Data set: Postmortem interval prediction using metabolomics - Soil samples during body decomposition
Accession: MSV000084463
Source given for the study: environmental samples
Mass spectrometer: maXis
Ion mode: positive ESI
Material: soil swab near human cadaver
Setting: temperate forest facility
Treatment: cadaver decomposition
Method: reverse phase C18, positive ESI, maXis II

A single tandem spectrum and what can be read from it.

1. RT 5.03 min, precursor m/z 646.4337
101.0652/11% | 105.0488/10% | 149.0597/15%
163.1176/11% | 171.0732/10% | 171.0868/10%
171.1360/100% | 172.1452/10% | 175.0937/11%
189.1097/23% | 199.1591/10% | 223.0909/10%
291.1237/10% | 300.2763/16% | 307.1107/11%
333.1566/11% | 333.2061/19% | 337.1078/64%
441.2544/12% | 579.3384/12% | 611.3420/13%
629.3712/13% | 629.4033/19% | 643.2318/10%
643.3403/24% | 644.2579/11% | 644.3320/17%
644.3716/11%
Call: Tentative composition C30H64NO13+. Another ion of the same compound would help confirm this.
